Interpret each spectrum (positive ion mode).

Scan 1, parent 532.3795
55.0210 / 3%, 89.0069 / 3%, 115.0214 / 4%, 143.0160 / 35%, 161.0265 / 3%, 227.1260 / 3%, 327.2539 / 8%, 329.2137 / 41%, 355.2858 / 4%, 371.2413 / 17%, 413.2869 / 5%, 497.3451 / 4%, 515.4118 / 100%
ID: Tentative composition C28H54NO8+. Some main peaks are unassigned, so the spectrum may be mixed. Observed at 16.4 min.

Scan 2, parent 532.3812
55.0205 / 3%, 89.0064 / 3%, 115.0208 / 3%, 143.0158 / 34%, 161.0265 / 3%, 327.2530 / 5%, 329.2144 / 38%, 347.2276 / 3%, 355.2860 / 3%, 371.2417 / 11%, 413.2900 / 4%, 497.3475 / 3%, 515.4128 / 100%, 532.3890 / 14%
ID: Assigned ions: 413.2900 C23H41O6+, 371.2417 C20H35O6+, 327.2530 C19H35O4+. Tentative composition C28H54NO8+. Some main peaks are unassigned, so the spectrum may be mixed. Observed at 13.6 min.

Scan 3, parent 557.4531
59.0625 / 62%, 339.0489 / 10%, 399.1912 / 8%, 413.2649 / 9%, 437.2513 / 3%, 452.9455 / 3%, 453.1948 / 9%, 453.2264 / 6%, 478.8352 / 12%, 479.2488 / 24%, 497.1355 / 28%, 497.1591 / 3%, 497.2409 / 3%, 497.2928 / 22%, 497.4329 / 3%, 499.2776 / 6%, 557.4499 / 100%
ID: Composition C31H61N2O6+; not identified further. Another ion of the same compound would help confirm this. Observed at 11.4 min.

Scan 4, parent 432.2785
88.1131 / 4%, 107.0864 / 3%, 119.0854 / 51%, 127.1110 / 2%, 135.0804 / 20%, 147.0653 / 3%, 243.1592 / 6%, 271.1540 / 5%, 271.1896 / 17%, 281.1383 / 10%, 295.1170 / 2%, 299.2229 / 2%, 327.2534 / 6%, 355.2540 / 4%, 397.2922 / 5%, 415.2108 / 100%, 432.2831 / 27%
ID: Tentative composition C18H42NO10+. This spectrum alone may not be enough to confirm it. Observed at 15.5 min.

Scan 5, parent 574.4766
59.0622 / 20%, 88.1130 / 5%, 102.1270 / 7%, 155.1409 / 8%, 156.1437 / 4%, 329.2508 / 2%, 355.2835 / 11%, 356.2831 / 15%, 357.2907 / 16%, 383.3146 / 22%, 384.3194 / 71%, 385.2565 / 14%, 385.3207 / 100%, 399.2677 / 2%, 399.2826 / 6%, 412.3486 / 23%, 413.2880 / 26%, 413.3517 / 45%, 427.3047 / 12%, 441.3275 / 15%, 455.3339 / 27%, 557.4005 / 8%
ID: By mass alone: 102.1270 C6H16N+, 88.1130 C5H14N+. Observed at 14.9 min.

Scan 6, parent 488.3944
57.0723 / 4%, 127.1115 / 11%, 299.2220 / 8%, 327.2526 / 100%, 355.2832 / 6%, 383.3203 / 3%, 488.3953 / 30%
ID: Tentative composition C27H54NO6+. Observed at 11.2 min.

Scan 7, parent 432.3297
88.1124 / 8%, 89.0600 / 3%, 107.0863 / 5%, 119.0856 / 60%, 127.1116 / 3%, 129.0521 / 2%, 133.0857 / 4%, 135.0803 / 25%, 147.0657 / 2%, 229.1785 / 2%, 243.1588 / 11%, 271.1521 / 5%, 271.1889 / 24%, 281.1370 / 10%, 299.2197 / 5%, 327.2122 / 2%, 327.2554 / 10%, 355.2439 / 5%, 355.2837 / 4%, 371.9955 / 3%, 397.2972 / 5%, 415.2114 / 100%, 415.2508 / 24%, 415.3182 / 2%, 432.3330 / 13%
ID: By mass alone: 119.0856 C9H11+, 107.0863 C8H11+, 88.1124 C5H14N+. Observed at 17.1 min.

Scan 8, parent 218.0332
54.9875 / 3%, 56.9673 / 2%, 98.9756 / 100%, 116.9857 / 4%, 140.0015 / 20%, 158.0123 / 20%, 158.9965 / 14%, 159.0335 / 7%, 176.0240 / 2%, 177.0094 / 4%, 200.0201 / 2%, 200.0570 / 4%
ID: Likely calcium adduct ion: CaC6H12NO5+. Estimated probability 0.62. Observed at 18.0 min.

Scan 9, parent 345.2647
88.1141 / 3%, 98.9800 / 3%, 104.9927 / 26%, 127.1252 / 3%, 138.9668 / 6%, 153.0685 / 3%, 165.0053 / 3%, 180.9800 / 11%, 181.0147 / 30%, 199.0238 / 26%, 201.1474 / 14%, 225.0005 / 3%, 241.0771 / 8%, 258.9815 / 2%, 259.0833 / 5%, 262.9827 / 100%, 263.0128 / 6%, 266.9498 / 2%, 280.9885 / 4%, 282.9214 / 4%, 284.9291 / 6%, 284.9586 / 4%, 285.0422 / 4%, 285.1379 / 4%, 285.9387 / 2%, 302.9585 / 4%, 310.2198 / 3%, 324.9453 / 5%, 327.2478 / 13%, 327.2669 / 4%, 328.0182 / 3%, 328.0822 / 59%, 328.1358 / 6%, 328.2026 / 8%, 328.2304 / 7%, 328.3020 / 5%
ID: Tentative composition C19H37O5+. Some main peaks are unassigned, so the spectrum may be mixed. Observed at 11.4 min.

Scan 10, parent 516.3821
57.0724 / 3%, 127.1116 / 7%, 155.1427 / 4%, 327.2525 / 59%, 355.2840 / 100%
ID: Formula candidates: C28H55NO5P+, score 0.13. Observed at 17.4 min.

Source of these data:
Study design: Human vitreous was collected during surgery from patients with different eye diseases and profiled for amino acids and lipids. The design compares diagnosis groups: epiretinal membrane, proliferative diabetic retinopathy and retinal detachment. No treatments were applied.
Run type: pooled QC
Method: positive mode
Project: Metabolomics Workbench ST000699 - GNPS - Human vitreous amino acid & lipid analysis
Tags: Metabolomics Workbench, ST000699, MS analysis
